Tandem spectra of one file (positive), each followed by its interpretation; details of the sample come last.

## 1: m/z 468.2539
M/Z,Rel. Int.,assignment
468.251,4,precursor
466.294,5,
466.190,2,
425.978,2,
420.283,4,
347.171,7,C22H23N2O2+
346.183,3,
345.174,21,
344.172,100,
343.162,15,C19H23N2O4+
330.170,2,
327.183,2,
312.146,2,
299.174,2,
299.054,2,
288.096,2,
286.169,4,
285.162,18,C22H21+
283.147,5,
280.030,2,
271.147,4,C21H19+
270.132,3,
263.084,2,
236.127,3,
228.106,2,
225.141,7,C8H21N2O5+
211.115,2,
182.092,2,
180.102,4,C10H14NO2+
168.077,3,
156.073,2,
133.064,2,
125.061,3,
121.087,3,
72.081,2,
70.063,2,
Identity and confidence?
Best ion formula, uncertain: C26H34N3O5+. This scan alone may not settle the call. (p = 0.66). Eluted at 229 s.

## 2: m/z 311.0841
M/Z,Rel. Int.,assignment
245.102,7,C12H13N4O2+ (loss of H2O2S)
230.079,6,
218.023,6,C6H8N3O4S+ (loss of C6H7N)
201.079,1,
174.060,1,
173.058,15,
172.049,2,
158.079,1,
157.078,7,
157.047,4,
157.014,2,
156.076,100,C6H10N3O2+
156.010,24,C6H6NO2S+
155.068,4,
154.061,19,C6H8N3O2+
142.057,1,
141.052,9,
140.045,2,
139.047,2,
127.050,7,C5H7N2O2+
126.066,3,
125.056,2,
124.050,5,C5H6N3O+
113.057,2,
111.019,1,
110.059,5,C6H8NO+
110.034,2,
109.047,6,
108.044,82,C6H6NO+
99.053,2,
93.054,4,
92.049,55,C6H6N+
89.070,1,
80.049,3,
68.050,1,
65.038,7,C5H5+
What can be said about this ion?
Tentatively Sulfadimethoxine, COc1cc(NS(=O)(=O)c2ccc(N)cc2)nc(OC)n1 (C12H14N4O4S, [M+H]+). This scan alone may not settle the call. (p = 0.60). Eluted at 235 s.
Chance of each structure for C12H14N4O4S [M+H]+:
- Sulfadimethoxine, COc1cc(NS(=O)(=O)c2ccc(N)cc2)nc(OC)n1 (0.60)
- Sulfadoxine, COc1ncnc(NS(=O)(=O)c2ccc(N)cc2)c1OC (0.06)
- sulphamoprine, COc1cc(OC)nc(NS(=O)(=O)c2ccc(N)cc2)n1 (0.05)
- other (0.29)

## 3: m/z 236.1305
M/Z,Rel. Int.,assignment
147.984,7,
121.083,13,
120.079,100,C8H10N+
116.998,5,
103.052,19,C8H7+
91.054,7,C7H7+
What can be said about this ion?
Tentatively Phe-C4:0, CCCC(=O)NC(Cc1ccccc1)C(=O)O (C13H17NO3, [M+H]+). (p = 0.56). Eluted at 236 s.
Chance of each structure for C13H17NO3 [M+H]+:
- Phe-C4:0, CCCC(=O)NC(Cc1ccccc1)C(=O)O (0.56)
- 2-(2-methylpropanoylamino)-3-phenylpropanoic acid, CC(C)C(=O)NC(Cc1ccccc1)C(=O)O (0.06)
- other (0.38)

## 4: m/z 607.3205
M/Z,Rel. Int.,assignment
605.356,6,
590.299,6,
487.269,5,
484.235,8,C27H34NO7+
483.233,9,
482.228,19,
467.235,22,
466.232,31,
465.224,13,C28H33O6+
464.213,26,C26H30N3O5+
421.235,7,
368.233,5,
360.160,20,C23H22NO3+
359.161,100,
358.148,27,
348.227,7,
343.167,13,
331.172,6,
328.186,8,
313.084,6,C21H13O3+
299.137,6,C17H19N2O3+
297.130,7,
245.135,7,C12H21O5+
235.106,5,C12H15N2O3+
229.154,21,C11H21N2O3+
215.142,5,C15H19O+
201.121,10,C9H17N2O3+
187.140,5,
187.109,5,
180.103,5,C10H14NO2+
173.127,8,C8H17N2O2+
166.090,6,
137.056,7,C3H9N2O4+
120.078,7,C8H10N+
86.095,6,C5H12N+
70.065,8,C4H8N+
Which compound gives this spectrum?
Best ion formula, uncertain: C33H43N4O7+. (p = 0.69). Eluted at 237 s.

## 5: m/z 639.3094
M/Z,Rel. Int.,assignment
622.024,6,
610.179,5,
602.023,9,
595.275,5,C31H39N4O8+ (loss of C2H4O)
582.013,5,
557.266,5,
508.184,5,C30H26N3O5+
498.236,10,
495.679,5,
471.232,8,
470.227,20,
460.055,6,
429.253,5,
368.163,5,
346.144,17,
345.144,100,
340.125,7,
267.005,5,
263.138,5,C14H19N2O3+
159.095,8,
143.119,7,
120.080,6,C8H10N+
Annotation?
Best ion formula, uncertain: C33H43N4O9+. Likely class: Tetrapyrroles and derivatives. This scan alone may not settle the call. (p = 0.74). Eluted at 240 s.

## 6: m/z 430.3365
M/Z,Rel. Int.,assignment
430.332,100,precursor
412.325,2,
343.172,2,
312.091,2,
273.220,9,C19H29O+
255.213,2,
253.188,2,
232.103,2,
213.160,2,C16H21+
201.168,2,
190.126,1,
178.121,2,C11H16NO+
166.083,3,
163.110,3,C11H15O+
161.134,5,
159.117,2,C12H15+
156.099,4,C8H14NO2+
149.130,2,C11H17+
147.118,2,
140.108,3,C8H14NO+
133.099,2,C10H13+
129.075,3,
128.071,25,C6H10NO2+
126.088,1,
122.095,2,C8H12N+
121.099,2,C9H13+
100.075,7,C5H10NO+
84.045,2,C4H6NO+
83.086,2,C6H11+
What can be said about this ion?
Ion formula C27H44NO3+; adduct and structure open. This scan alone may not settle the call. (p = 0.95). Eluted at 252 s.

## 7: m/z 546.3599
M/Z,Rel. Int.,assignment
546.355,44,precursor
544.331,5,
544.296,4,
543.324,5,
529.350,4,
528.340,29,C30H46N3O5+ (loss of H2O)
511.335,17,
510.334,28,C30H44N3O4+ (loss of 2 H2O)
492.319,23,C30H42N3O3+ (loss of 3 H2O)
486.239,5,
452.118,6,
446.320,7,
442.171,4,
401.090,8,
389.148,7,
345.159,5,
337.259,7,
319.245,6,C17H35O5+
295.210,7,C14H31O6+
278.141,4,
241.073,6,C17H9N2+
225.165,5,
213.128,5,C15H17O+
185.094,4,C13H13O+
157.078,6,
156.991,5,
156.076,100,C6H10N3O2+
155.077,6,
110.071,23,C5H8N3+
Which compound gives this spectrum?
Likely His-CA, CC(CCC(=O)NC(Cc1cnc[nH]1)C(=O)O)C1CCC2C3C(O)CC4CC(O)CCC4(C)C3CC(O)C12C or a close isomer (C30H47N3O6, [M+H]+). (p = 0.88). Eluted at 256 s.
Chance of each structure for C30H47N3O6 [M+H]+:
- His-CA, CC(CCC(=O)NC(Cc1cnc[nH]1)C(=O)O)C1CCC2C3C(O)CC4CC(O)CCC4(C)C3CC(O)C12C (0.26)
- CC(CCC(=O)c1ncc(CC(N)C(=O)O)[nH]1)C1CCC2C3C(O)CC4CC(O)CCC4(C)C3CC(O)C12C (0.06)
- other (0.68)

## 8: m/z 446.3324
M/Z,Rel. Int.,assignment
430.333,30,
429.313,19,
428.316,100,C27H42NO3+ (loss of H2O)
371.164,5,
355.108,6,
343.163,5,
272.201,5,C18H26NO+
207.005,6,
166.087,11,C9H12NO2+
161.133,6,C12H17+
159.091,6,
129.073,6,
128.069,15,C6H10NO2+
116.067,5,
110.060,7,C6H8NO+
100.072,9,
Identity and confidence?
Best ion formula, uncertain: C27H44NO4+. This scan alone may not settle the call. (p = 0.89). Eluted at 261 s.

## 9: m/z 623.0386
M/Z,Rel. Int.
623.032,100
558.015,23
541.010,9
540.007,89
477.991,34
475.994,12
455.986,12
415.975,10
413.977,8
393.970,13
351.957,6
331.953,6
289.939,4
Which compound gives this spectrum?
Likely inorganic or metal-containing ion. This scan alone may not settle the call. (p = 0.78). Eluted at 263 s.

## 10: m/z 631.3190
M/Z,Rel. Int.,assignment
543.315,6,
412.284,7,
403.110,5,C22H20NaO6+
359.135,6,
351.083,5,
331.148,5,
330.156,5,
329.146,100,
325.152,13,
288.919,6,
267.140,5,
206.076,6,
205.070,12,
204.061,5,
202.085,11,
198.112,5,C10H16NO3+
184.073,5,
180.105,9,
164.068,6,
117.032,5,
Which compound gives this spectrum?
Ion C33H44N4NaO7+, likely [M+Na]+ of C33H44N4O7; structure open. Another ion of the same compound would help confirm this. (p = 0.77). Eluted at 267 s.

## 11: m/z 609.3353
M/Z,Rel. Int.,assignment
525.175,1,
509.079,1,
486.263,1,
485.246,2,
484.243,5,
417.144,1,
400.203,1,
361.175,1,
358.180,1,
357.192,2,
347.157,1,
343.165,1,
318.152,1,
317.149,5,
305.181,2,
304.176,9,
303.170,41,
301.152,2,
288.147,2,
287.139,3,
272.841,1,
246.115,1,
243.146,1,
208.104,2,
182.103,2,
182.083,1,
182.063,1,
181.105,17,
180.102,100,C10H14NO2+
166.088,1,
164.070,2,
134.097,2,
124.075,8,C7H10NO+
108.051,1,
89.061,1,
85.064,1,
What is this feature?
Ion C33H45N4O7+, likely [M+H]+ of C33H44N4O7; structure open. Likely class: Tetrapyrroles and derivatives. (p = 0.86). Eluted at 268 s.
Chance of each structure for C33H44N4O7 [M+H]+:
- CCC1=C(C)C(Cc2[nH]c(Cc3[nH]c(CC4NC(=O)C(C)=C4CCO)c(C)c3CCC(=O)O)c(CCC(=O)O)c2C)NC1=O (0.30)
- CC=C1C(=O)NC(Cc2[nH]c(Cc3[nH]c(=CC4NC(=O)C(C)C4CC)c(=CO)c3CCC(=O)O)c(CCC(=O)O)c2C)C1C (0.04)
- CCC1C(=O)NC(Cc2[nH]c(Cc3[nH]c(C=C4NC(=O)C(C)C4CC)c(C)c3CCC(=O)O)c(CCC(=O)O)c2C)C1=CO (0.04)
- other (0.62)

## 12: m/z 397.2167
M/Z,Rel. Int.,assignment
336.057,2,
316.153,2,
289.158,2,
274.131,4,
273.131,19,
272.128,100,C16H18NO3+
258.107,2,
257.106,10,
212.109,4,
199.101,3,
166.087,3,
140.067,2,
133.100,2,
Best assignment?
Best ion formula, uncertain: C23H29N2O4+. This scan alone may not settle the call. (p = 0.67). Eluted at 268 s.

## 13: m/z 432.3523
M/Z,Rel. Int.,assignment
415.340,40,
414.337,100,C27H44NO2+ (loss of H2O)
414.236,4,
399.280,4,
396.321,5,C27H42NO+ (loss of 2 H2O)
375.196,4,
312.935,3,
273.223,9,C19H29O+
255.210,6,C19H27+
223.142,4,
207.112,5,
191.099,4,
180.108,3,
162.138,6,
161.133,9,C12H17+
147.116,4,C11H15+
146.024,3,
135.119,5,
112.075,25,C6H10NO+
110.070,3,
100.021,4,
84.078,5,C5H10N+
What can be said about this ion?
Tentatively CC1CNC2C(C)C3C(CC4C5CCC6CC(O)CCC6(C)C5CCC43C)OC2(O)C1 or a related isomer (C27H45NO3, [M+H]+). (p = 0.51). Eluted at 272 s.
Chance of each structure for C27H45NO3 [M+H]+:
- CC1CNC2C(C)C3C(CC4C5CCC6CC(O)CCC6(C)C5CCC43C)OC2(O)C1 (0.35)
- CC1CNC2(CC1O)OC1CC3C4CCC5CC(O)CCC5(C)C4CCC3(C)C1C2C (0.06)
- Peimine, CC1CCC2N(C1)CC1C3CC4C(CC(O)C5CC(O)CCC54C)C3CCC1C2(C)O (0.03)
- other (0.56)

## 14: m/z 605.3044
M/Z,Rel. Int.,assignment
588.283,4,
587.287,13,C33H39N4O6+ (loss of H2O)
585.279,2,
483.231,3,
482.224,8,
481.217,10,C28H33O7+
480.209,23,
466.184,2,
465.217,3,
464.225,3,
463.211,6,
462.205,6,
453.216,4,
452.218,12,
443.155,3,
439.110,3,
406.210,3,
359.156,2,
357.144,4,
347.155,2,
303.168,7,
302.155,3,
301.159,4,
300.142,4,C14H22NO6+
299.142,8,C22H19O+
292.171,3,
291.169,27,C16H23N2O3+
285.123,8,
273.161,10,
271.147,3,
181.105,6,
180.100,13,C10H14NO2+
167.089,7,
166.086,100,C9H12NO2+
148.074,17,C9H10NO+
138.090,3,
Best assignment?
Ion C33H41N4O7+, likely [M+H]+ of C33H40N4O7; structure open. (p = 0.81). Eluted at 283 s.

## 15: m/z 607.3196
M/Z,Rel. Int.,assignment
587.286,4,
484.243,2,
483.231,1,
482.222,5,C26H32N3O6+
481.217,7,C28H33O7+
480.212,9,
462.204,2,
453.218,2,
452.217,5,
358.146,3,
357.144,3,
341.146,2,
315.125,2,
313.152,1,
305.151,4,
303.169,6,C17H23N2O3+
303.131,3,
300.143,2,
299.141,12,
293.182,3,
292.173,3,
291.170,26,
287.139,4,
274.163,5,
273.160,17,
246.120,1,
231.152,2,
181.109,1,
180.102,17,C10H14NO2+
168.099,8,C4H14N3O4+
167.089,9,
166.086,100,C9H12NO2+
149.080,3,
148.074,26,C9H10NO+
124.077,2,
120.078,2,
What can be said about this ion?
Best ion formula, uncertain: C33H43N4O7+. This scan alone may not settle the call. (p = 0.87). Eluted at 286 s.

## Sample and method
Organism or sample type: Homo sapiens
Mass spectrometer: maXis
Preparation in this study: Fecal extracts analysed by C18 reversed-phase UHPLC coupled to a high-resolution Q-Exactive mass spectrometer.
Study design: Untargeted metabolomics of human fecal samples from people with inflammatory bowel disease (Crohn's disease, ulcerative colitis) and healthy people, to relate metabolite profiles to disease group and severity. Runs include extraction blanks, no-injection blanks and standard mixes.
Material: feces
Study: IBD Severity Part 2 Human Samples
